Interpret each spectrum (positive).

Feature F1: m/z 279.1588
{149.0235, 100} <C8H5O3+ loss of C8H18O>
Result: C16H23O4+; most likely C16H22O4 as [M+H]+. No structure assigned. Class: Benzene and substituted derivatives. Eluted at 1503 s.
Candidates for C16H22O4 [M+H]+, with the chance of each: Dibutyl phthalate, CCCCOC(=O)c1ccccc1C(=O)OCCCC, p=0.30; Diisobutyl phthalate, CC(C)COC(=O)c1ccccc1C(=O)OCC(C)C, p=0.11; MEHP, CCCCC(CC)COC(=O)c1ccccc1C(=O)O, p=0.07; Octyl hydrogen phthalate, CCCCCCCCOC(=O)c1ccccc1C(=O)O, p=0.05; other, p=0.47

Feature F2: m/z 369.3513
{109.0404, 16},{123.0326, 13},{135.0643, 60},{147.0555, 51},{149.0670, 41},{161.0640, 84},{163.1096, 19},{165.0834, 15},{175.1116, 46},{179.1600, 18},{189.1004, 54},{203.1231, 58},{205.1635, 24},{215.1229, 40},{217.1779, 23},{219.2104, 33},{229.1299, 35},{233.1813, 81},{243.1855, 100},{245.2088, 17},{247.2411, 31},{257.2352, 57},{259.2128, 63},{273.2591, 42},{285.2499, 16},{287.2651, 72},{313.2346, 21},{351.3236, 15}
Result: Composition C27H45+; not identified further. A better scan would help confirm this. Some main peaks are unassigned, so the spectrum may be mixed. Eluted at 1508 s.

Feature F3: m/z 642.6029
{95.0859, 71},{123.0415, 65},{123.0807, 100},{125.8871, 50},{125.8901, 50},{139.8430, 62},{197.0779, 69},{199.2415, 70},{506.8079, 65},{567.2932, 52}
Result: C39H80NO5+; most likely C39H76O5 as [M+NH4]+. No structure assigned. Eluted at 1496 s.

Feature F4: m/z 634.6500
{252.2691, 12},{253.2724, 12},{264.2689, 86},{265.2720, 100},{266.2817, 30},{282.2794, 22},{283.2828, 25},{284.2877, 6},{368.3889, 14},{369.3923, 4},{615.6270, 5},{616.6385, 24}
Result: Best ion formula, uncertain: C42H84NO2+. Eluted at 1508 s.

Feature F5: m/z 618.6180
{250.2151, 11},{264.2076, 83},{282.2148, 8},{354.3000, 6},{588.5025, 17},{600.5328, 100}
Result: Composition C41H80NO2+; not identified further. A better scan would help confirm this. Some main peaks are unassigned, so the spectrum may be mixed. Eluted at 1485 s.

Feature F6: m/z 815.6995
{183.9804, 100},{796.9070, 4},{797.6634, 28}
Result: Best ion formula, uncertain: C47H96N2O6P+. A better scan would help confirm this. Eluted at 1517 s.

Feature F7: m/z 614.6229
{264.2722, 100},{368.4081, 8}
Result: Best ion formula, uncertain: C42H80NO+. This ion alone may not settle the call. Some main peaks are unassigned, so the spectrum may be mixed. Eluted at 1514 s.

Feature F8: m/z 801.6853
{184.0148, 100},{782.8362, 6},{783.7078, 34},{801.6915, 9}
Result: Best ion formula, uncertain: C46H94N2O6P+. A better scan would help confirm this. Eluted at 1466 s.

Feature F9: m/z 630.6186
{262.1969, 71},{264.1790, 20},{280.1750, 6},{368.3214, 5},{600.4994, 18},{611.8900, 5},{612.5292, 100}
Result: Best ion formula, uncertain: C42H80NO2+. A better scan would help confirm this. Some main peaks are unassigned, so the spectrum may be mixed. Eluted at 1468 s.

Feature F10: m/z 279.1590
{149.0235, 100} <C8H5O3+ loss of C8H18O>
Result: [M+H]+ of C16H22O4; a weak lead is Dibutyl phthalate, CCCCOC(=O)c1ccccc1C(=O)OCCCC or something close to it. Class: Benzene and substituted derivatives. Eluted at 1469 s.
Candidates for C16H22O4 [M+H]+, with the chance of each: Dibutyl phthalate, CCCCOC(=O)c1ccccc1C(=O)OCCCC, p=0.52; Diisobutyl phthalate, CC(C)COC(=O)c1ccccc1C(=O)OCC(C)C, p=0.07; MEHP, CCCCC(CC)COC(=O)c1ccccc1C(=O)O, p=0.05; other, p=0.36

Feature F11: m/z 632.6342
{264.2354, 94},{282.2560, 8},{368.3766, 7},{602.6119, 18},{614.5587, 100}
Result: Composition C42H82NO2+; not identified further. A better scan would help confirm this. Some main peaks are unassigned, so the spectrum may be mixed. Eluted at 1506 s.

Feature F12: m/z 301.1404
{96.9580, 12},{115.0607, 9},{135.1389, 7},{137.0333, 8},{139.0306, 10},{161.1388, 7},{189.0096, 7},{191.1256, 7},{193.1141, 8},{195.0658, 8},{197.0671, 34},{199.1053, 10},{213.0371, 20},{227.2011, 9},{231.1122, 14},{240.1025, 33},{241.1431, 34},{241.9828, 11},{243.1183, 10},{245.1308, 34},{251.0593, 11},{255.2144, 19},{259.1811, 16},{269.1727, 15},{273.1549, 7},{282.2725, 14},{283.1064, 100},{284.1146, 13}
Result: Composition C16H22NaO4+; not identified further. This ion alone may not settle the call. Some main peaks are unassigned, so the spectrum may be mixed. Eluted at 1505 s.

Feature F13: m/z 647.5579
{95.0853, 3} <C7H11+>,{97.1008, 3} <C7H13+>,{109.1013, 3} <C8H13+>,{111.1168, 3} <C8H15+>,{121.1018, 1} <C9H13+>,{123.0414, 1} <C5H8NaO2+>,{123.1170, 3} <C9H15+>,{125.1326, 1} <C9H17+>,{135.1175, 1} <C10H15+>,{137.1326, 2} <C10H17+>,{149.1323, 1} <C11H17+>,{151.1480, 2} <C11H19+>,{163.1488, 1} <C12H19+>,{165.1639, 1} <C12H21+>,{181.0841, 1} <C8H14NaO3+>,{197.0793, 1} <C8H14NaO4+>,{211.0960, 1},{255.1202, 1} <C11H20NaO5+>,{264.2687, 1},{279.2320, 1} <C18H31O2+>,{279.2878, 1},{341.3042, 2} <C21H41O3+>,{363.2863, 1} <C21H40NaO3+>,{535.2949, 1},{591.3612, 3},{628.6371, 2},{629.6489, 2},{647.5594, 100} <precursor>
Result: Best ion formula, uncertain: C39H76NaO5+. Eluted at 1500 s.

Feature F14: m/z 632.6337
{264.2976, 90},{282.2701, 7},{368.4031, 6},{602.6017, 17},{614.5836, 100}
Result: Best ion formula, uncertain: C42H82NO2+. A better scan would help confirm this. Some main peaks are unassigned, so the spectrum may be mixed. Eluted at 1516 s.

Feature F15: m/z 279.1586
{149.0234, 100} <C8H5O3+ loss of C8H18O>,{279.1552, 6}
Result: [M+H]+ of C16H22O4; a weak lead is Dibutyl phthalate, CCCCOC(=O)c1ccccc1C(=O)OCCCC or something close to it. Class: Benzene and substituted derivatives. Eluted at 1495 s.
Candidates for C16H22O4 [M+H]+, with the chance of each: Dibutyl phthalate, CCCCOC(=O)c1ccccc1C(=O)OCCCC, p=0.52; Diisobutyl phthalate, CC(C)COC(=O)c1ccccc1C(=O)OCC(C)C, p=0.07; MEHP, CCCCC(CC)COC(=O)c1ccccc1C(=O)O, p=0.05; other, p=0.36

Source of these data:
Instrument: LTQ Velos ETD
Preparation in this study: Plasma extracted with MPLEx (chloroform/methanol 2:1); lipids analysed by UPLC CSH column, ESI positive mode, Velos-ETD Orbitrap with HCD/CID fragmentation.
Run type: pooled QC
Method: LC-MS/MS lipidomics, positive mode
Data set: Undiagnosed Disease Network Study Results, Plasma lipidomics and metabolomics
